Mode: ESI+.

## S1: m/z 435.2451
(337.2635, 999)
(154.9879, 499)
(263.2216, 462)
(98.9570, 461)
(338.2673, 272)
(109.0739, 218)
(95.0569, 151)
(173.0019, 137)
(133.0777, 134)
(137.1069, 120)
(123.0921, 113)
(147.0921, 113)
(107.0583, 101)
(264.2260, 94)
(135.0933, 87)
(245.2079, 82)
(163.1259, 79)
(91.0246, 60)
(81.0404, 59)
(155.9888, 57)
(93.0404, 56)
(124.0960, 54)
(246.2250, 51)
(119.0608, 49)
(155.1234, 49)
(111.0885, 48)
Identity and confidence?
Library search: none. Formula: undetermined. Fragments with one fitting formula: 147.0921 C9H11N2+, 137.1069 C8H13N2+, 123.0921 C7H11N2+. Elutes at 5.1 min.

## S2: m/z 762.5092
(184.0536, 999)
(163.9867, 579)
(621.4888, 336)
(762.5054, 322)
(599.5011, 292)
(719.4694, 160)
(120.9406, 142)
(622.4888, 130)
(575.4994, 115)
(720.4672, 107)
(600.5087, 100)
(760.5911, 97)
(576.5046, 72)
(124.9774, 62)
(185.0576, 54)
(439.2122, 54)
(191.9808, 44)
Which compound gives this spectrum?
Ion formula probably C43H73NO8P+. Elutes at 5.8 min.

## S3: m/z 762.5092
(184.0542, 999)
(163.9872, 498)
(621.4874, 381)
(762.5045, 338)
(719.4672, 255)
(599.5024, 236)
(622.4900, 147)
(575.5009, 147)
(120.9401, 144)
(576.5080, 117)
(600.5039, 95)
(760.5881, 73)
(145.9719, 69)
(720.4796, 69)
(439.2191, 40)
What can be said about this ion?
Ion formula probably C43H73NO8P+. Elutes at 5.8 min.
Peaks:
575.5009 = C37H67O4+
576.5080 = C37H68O4+•
599.5024 = C39H67O4+
621.4874 = C41H65O4+
719.4672 = C41H68O8P+ (loss of C2H5N)
762.5045 = precursor

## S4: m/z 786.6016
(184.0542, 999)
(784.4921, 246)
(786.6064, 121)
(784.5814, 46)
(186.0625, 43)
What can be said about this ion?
Ion formula probably C44H85NO8P+. Some main peaks are unassigned, so the spectrum may be mixed. Elutes at 5.8 min.

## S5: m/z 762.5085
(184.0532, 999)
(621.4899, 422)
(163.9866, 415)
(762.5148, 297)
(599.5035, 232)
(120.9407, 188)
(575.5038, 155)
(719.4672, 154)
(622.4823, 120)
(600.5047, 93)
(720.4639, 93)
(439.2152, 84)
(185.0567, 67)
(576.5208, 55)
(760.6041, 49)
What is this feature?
Ion formula probably C43H73NO8P+. Elutes at 5.9 min.
Peaks:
575.5038 = C37H67O4+
599.5035 = C39H67O4+
621.4899 = C41H65O4+
719.4672 = C41H68O8P+ (loss of C2H5N)
762.5148 = precursor

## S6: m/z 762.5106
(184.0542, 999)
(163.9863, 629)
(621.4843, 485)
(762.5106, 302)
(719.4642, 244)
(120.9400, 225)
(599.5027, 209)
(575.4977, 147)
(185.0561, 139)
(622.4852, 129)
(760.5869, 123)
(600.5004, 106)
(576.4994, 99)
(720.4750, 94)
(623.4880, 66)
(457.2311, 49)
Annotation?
Ion formula probably C43H73NO8P+. Elutes at 5.9 min.

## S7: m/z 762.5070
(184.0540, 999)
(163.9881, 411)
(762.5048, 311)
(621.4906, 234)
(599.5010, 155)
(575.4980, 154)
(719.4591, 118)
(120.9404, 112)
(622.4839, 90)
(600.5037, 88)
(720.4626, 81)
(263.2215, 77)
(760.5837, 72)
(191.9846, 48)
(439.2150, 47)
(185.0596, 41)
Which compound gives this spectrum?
Ion formula probably C43H73NO8P+. Elutes at 5.9 min.

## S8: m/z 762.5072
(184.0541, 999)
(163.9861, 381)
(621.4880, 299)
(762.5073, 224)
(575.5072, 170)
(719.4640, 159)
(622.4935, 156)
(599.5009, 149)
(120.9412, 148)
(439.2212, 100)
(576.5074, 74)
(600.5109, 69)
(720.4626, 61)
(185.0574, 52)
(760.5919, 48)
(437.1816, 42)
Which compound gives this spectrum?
Ion formula probably C41H74NNaO8P+. Elutes at 5.9 min.
Peaks:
439.2212 = C21H37NaO6P+
575.5072 = C40H65NO+•
719.4640 = C39H69NaO8P+ (loss of C2H5N)
762.5073 = precursor

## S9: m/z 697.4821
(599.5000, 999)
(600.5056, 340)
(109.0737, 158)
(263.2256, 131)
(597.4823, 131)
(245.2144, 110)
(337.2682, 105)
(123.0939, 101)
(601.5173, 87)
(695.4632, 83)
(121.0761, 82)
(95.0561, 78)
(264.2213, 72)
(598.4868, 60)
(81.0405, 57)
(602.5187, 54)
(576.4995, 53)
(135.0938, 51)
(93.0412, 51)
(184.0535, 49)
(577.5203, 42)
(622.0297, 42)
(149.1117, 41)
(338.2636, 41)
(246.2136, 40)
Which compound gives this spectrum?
Ion formula C39H70O8P+; adduct and structure open. Elutes at 6.1 min.

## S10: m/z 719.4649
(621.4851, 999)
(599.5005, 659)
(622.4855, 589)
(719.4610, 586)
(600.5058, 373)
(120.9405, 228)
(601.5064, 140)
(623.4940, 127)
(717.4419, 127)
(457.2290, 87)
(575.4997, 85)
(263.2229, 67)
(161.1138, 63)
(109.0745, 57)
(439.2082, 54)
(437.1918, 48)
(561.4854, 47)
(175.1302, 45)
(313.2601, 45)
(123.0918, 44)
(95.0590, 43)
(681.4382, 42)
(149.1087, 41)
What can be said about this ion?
Tentatively the lipid PA 36:4 (C39H69O8P, [M+Na]+). Elutes at 6.3 min.
Peaks:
263.2229 = C14H31O4+
599.5005 = C37H68NaO4+
621.4851 = C39H66NaO4+ (loss of H3PO4)
719.4610 = precursor

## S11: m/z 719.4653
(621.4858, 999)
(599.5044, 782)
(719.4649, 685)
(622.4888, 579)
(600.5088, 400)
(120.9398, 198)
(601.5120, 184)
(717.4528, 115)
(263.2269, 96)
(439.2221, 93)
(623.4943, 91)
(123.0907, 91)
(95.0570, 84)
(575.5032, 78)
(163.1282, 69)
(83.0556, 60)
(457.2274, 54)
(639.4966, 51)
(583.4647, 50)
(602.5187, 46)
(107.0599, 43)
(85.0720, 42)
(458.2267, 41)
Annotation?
Ion formula probably C39H69NaO8P+. Elutes at 6.3 min.

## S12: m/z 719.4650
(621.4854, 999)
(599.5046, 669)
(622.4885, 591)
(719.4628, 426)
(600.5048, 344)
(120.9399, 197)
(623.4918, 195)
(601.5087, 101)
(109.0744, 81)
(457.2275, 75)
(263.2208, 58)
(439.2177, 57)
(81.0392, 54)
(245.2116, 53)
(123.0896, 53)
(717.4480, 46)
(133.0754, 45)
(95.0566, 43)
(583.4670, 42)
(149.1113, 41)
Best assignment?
Tentatively the lipid PA 36:4 (C39H69O8P, [M+Na]+). Elutes at 6.3 min.

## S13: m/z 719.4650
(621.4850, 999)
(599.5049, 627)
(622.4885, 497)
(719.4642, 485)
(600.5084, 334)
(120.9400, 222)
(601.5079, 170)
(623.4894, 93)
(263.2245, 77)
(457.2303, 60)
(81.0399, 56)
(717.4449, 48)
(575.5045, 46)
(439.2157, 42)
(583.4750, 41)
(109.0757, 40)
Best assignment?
Tentatively the lipid PA 36:4 (C39H69O8P, [M+Na]+). Elutes at 6.3 min.

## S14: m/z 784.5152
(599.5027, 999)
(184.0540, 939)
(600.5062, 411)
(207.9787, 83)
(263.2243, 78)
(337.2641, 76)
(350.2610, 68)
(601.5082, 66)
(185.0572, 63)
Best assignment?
Tentatively the lipid PS 34:1 (C40H76NO10P, [M+Na]+). Another ion of the same compound would help confirm this. Elutes at 6.4 min.

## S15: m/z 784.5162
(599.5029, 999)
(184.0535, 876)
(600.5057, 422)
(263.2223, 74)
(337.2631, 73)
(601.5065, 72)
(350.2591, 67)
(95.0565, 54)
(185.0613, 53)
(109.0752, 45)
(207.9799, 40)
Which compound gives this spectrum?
Tentatively the lipid PS 34:1 (C40H76NO10P, [M+Na]+). Another ion of the same compound would help confirm this. Elutes at 6.4 min.
Peaks:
263.2223 = C14H31O4+

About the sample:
Species named by the depositors: Several mushrooms species
Acquired on: impact HD
Setting: wild collected, mushroom festival, rural
Extract: methanol
Material: mushroom fruiting body tissue
Project: Mount Pisgah Mushrooms 2019 Samples
